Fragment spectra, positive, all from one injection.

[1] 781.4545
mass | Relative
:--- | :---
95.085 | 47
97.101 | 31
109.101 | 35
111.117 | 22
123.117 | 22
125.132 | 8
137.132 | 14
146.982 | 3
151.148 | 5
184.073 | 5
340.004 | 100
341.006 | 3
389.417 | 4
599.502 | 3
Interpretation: Low-mass fragments fit 151.148 C11H19+, 137.132 C10H17+, 125.132 C9H17+, 123.117 C9H15+, 111.117 C8H15+, 109.101 C8H13+, 97.101 C7H13+, 95.085 C7H11+. RT 3953 s.

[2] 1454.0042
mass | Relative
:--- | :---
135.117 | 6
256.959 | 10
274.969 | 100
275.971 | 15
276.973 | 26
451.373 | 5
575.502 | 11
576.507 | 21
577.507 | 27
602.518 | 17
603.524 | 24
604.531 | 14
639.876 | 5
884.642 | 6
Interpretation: Best ion formula, uncertain: C81H147O17P2+. Another ion of the same compound would help confirm this. RT 3963 s.

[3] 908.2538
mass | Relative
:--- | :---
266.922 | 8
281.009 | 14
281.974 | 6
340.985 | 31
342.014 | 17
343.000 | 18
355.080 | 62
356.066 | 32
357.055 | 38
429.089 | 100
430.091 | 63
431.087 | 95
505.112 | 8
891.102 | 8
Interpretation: Reads as siloxane background ion. A better scan would help confirm this. Estimated probability 0.93. RT 3981 s.

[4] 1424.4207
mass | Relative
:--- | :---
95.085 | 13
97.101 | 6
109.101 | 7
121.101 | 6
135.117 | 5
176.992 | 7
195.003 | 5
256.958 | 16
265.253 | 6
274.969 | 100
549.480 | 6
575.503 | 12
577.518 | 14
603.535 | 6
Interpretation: Low-mass fragments fit 135.117 C10H15+, 121.101 C9H13+, 109.101 C8H13+, 97.101 C7H13+, 95.085 C7H11+. RT 3985 s.

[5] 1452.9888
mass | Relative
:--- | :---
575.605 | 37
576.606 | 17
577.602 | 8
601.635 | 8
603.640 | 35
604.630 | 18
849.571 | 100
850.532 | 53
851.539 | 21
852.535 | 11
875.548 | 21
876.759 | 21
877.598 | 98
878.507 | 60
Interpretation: Best ion formula, uncertain: C79H146NaO17P2+. What was isolated is the M+1 isotope of that ion. RT 3995 s.

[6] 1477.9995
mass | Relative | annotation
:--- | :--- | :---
95.085 | 4 | C7H11+
109.101 | 4 | C8H13+
121.101 | 4 | 
135.116 | 4 | 
176.992 | 4 | C3H7NaO5P+
195.003 | 3 | 
247.242 | 2 | 
256.958 | 15 | C3H8NaO8P2+
265.252 | 9 | C18H33O+
274.968 | 100 | C3H10NaO9P2+
601.518 | 51 | 
602.521 | 3 | 
603.533 | 57 | 
875.484 | 4 | 
Interpretation: A weak lead: CL 72:5, C81H148O17P2, [M+Na]+. Estimated probability 0.58. RT 4005 s.

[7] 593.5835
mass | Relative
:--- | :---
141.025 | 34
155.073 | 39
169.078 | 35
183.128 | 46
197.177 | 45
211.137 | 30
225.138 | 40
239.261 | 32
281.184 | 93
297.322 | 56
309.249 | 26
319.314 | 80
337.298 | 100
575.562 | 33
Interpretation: Best ion formula, uncertain: C39H77O3+. A better scan would help confirm this. Some main peaks are unassigned, so the spectrum may be mixed. RT 4009 s.

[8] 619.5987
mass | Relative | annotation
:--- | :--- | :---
135.007 | 6 | 
149.048 | 6 | 
177.028 | 5 | 
205.181 | 6 | 
233.181 | 6 | 
247.187 | 5 | 
261.213 | 6 | 
297.264 | 8 | 
345.367 | 54 | 
363.362 | 100 | C25H47O+
368.411 | 6 | 
373.395 | 10 | 
391.428 | 18 | C28H55+
601.612 | 18 | 
Interpretation: Best ion formula, uncertain: C41H79O3+. Estimated probability 0.55. RT 4011 s.

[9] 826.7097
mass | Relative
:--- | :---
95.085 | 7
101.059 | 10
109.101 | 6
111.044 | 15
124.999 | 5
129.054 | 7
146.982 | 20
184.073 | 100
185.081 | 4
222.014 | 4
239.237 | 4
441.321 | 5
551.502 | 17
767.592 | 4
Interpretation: Low-mass fragments fit 129.054 C6H9O3+, 111.044 C6H7O2+, 109.101 C8H13+, 101.059 C5H9O2+, 95.085 C7H11+. RT 4014 s.

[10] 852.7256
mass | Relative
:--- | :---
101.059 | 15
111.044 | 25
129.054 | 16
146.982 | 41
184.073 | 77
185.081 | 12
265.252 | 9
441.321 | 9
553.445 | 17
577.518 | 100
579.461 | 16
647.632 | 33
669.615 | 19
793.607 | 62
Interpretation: Low-mass fragments fit 129.054 C6H9O3+, 111.044 C6H7O2+. RT 4017 s.

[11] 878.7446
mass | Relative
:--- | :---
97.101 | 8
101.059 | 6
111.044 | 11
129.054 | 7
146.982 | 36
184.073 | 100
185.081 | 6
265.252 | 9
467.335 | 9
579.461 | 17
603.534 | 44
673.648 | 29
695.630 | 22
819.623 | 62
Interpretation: Low-mass fragments fit 129.054 C6H9O3+, 111.044 C6H7O2+, 101.059 C5H9O2+, 97.101 C7H13+. RT 4027 s.

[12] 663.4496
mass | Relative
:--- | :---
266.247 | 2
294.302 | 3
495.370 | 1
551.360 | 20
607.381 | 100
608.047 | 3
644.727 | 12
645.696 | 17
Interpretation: Ion formula C42H64O4P+; adduct and structure open. A better scan would help confirm this. Some main peaks are unassigned, so the spectrum may be mixed. RT 4031 s.

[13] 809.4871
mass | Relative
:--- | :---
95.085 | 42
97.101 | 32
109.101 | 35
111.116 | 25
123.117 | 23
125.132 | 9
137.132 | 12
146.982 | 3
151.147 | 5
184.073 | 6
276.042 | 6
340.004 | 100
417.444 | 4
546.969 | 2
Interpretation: Low-mass fragments fit 137.132 C10H17+, 125.132 C9H17+, 123.117 C9H15+, 111.116 C8H15+, 109.101 C8H13+, 97.101 C7H13+, 95.085 C7H11+. RT 4041 s.

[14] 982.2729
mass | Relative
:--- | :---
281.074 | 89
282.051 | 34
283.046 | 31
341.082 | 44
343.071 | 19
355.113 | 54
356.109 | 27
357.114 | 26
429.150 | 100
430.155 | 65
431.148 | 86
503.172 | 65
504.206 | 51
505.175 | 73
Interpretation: Reads as siloxane background ion. A better scan would help confirm this. Estimated probability 0.93. RT 4042 s.

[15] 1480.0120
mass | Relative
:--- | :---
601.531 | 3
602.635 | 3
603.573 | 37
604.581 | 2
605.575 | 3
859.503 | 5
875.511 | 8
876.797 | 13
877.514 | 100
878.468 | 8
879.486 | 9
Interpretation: Best ion formula, uncertain: C81H150NaO17P2+. A better scan would help confirm this. Some main peaks are unassigned, so the spectrum may be mixed. RT 4053 s.

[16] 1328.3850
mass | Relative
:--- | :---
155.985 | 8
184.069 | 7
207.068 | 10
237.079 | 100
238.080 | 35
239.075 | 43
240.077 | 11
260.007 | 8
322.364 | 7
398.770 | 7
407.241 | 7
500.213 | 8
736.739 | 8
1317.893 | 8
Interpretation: Best ion formula, uncertain: C88H179N2O4+. Another ion of the same compound would help confirm this. RT 4083 s.

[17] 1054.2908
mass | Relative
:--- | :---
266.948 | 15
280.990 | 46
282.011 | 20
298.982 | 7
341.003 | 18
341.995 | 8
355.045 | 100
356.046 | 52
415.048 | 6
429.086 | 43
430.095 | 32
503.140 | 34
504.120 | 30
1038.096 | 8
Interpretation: Reads as siloxane background ion. A better scan would help confirm this. Estimated probability 0.93. RT 4090 s.

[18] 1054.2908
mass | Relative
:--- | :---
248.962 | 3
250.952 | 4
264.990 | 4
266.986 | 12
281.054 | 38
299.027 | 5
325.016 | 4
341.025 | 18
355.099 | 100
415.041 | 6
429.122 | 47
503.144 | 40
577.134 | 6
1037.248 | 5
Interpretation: Reads as siloxane background ion. A better scan would help confirm this. Estimated probability 0.93. RT 4090 s.

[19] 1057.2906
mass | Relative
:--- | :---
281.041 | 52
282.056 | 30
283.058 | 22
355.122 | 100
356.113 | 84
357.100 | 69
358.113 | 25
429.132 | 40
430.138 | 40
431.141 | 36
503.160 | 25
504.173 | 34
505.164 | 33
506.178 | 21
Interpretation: Reads as siloxane background ion. A better scan would help confirm this. Estimated probability 0.93. RT 4091 s.

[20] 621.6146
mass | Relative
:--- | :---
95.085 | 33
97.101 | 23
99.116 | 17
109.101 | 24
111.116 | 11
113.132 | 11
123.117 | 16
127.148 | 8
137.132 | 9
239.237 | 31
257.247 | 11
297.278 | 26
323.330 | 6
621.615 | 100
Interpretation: Formula candidates: C41H81O3+, score 0.84. Top candidate: [M+H]+ of C41H80O3. Assuming C41H81O3+: assigned ions: 323.330 C22H43O+, 297.278 C19H37O2+, 257.247 C16H33O2+, 239.237 C16H31O+, 137.132 C10H17+, 127.148 C9H19+, 123.117 C9H15+, 113.132 C8H17+, 111.116 C8H15+, 109.101 C8H13+, 99.116 C7H15+, 97.101 C7H13+, 95.085 C7H11+. RT 4095 s.

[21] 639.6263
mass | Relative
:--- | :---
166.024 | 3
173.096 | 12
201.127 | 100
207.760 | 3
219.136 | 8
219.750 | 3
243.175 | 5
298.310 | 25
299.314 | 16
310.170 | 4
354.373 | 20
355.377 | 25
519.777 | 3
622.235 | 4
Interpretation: Best ion formula, uncertain: C41H83O4+. Another ion of the same compound would help confirm this. RT 4098 s.

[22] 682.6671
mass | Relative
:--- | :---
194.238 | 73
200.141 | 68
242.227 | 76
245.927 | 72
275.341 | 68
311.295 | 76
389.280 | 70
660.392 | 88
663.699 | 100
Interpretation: Best ion formula, uncertain: C43H88NO4+. A better scan would help confirm this. RT 4103 s.

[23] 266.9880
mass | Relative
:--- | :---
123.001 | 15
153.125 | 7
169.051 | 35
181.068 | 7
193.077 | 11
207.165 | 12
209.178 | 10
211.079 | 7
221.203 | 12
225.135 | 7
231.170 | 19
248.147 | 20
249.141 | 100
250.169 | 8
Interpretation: Reads as inorganic or metal-containing ion. A better scan would help confirm this. Estimated probability 0.78. RT 4107 s.

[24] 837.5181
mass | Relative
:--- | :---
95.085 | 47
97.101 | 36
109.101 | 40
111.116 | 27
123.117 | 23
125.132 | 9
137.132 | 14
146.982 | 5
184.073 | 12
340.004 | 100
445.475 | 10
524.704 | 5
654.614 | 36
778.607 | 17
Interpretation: Low-mass fragments fit 137.132 C10H17+, 125.132 C9H17+, 123.117 C9H15+, 111.116 C8H15+, 109.101 C8H13+, 97.101 C7H13+, 95.085 C7H11+. RT 4114 s.

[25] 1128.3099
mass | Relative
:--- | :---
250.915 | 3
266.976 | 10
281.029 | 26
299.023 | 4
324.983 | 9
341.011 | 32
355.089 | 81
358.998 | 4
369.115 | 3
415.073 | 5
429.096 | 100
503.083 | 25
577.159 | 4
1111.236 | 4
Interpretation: Reads as siloxane background ion. A better scan would help confirm this. Estimated probability 0.93. RT 4131 s.

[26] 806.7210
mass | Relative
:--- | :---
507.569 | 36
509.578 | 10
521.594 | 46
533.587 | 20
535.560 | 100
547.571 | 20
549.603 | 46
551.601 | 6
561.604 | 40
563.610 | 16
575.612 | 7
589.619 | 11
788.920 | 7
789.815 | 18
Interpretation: Best ion formula, uncertain: C50H96NO6+. A better scan would help confirm this. RT 4157 s.

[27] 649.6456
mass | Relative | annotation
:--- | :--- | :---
91.054 | 7 | C7H7+
95.085 | 100 | C7H11+
97.101 | 51 | C7H13+
99.117 | 14 | C7H15+
109.101 | 70 | C8H13+
111.116 | 21 | C8H15+
113.133 | 9 | C8H17+
123.117 | 36 | C9H15+
137.133 | 17 | C10H17+
239.237 | 22 | C16H31O+
257.247 | 21 | C16H33O2+
295.300 | 22 | C20H39O+
297.278 | 31 | C19H37O2+
323.330 | 18 | C22H43O+
Interpretation: Best ion formula, uncertain: C43H85O3+. Another ion of the same compound would help confirm this. Estimated probability 0.66. RT 4163 s.

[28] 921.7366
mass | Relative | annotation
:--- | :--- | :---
91.054 | 18 | C7H7+
93.070 | 20 | C7H9+
95.085 | 40 | C7H11+
97.101 | 17 | C7H13+
107.085 | 16 | C8H11+
109.101 | 23 | C8H13+
121.101 | 39 | C9H13+
131.085 | 17 | C10H11+
135.117 | 29 | C10H15+
149.133 | 16 | C11H17+
575.503 | 58 | 
576.506 | 100 | 
622.491 | 26 | 
650.522 | 29 | 
Interpretation: Best ion formula, uncertain: C54H102N2O7P+. Another ion of the same compound would help confirm this. Estimated probability 0.52. RT 4163 s.

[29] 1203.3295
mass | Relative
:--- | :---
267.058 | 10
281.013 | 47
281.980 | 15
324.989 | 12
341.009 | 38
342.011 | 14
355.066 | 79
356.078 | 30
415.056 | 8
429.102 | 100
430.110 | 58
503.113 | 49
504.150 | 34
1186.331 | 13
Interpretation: Reads as siloxane background ion. A better scan would help confirm this. Estimated probability 0.93. RT 4165 s.

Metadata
Source: Homo sapiens
Mass spectrometer: LTQ Orbitrap Velos
Study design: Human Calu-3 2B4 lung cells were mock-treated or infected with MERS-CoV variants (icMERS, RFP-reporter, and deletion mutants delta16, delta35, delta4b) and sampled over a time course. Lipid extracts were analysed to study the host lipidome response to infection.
Time: 0 hours
Material: Calu-3 2B4 cells
Method: lipidomics, positive mode
Treatment: MERS-CoV expressing RFP infection
Data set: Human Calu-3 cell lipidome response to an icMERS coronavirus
Keywords: omics, lipidomics, MERS-CoV, CoronaMassKB
Accession: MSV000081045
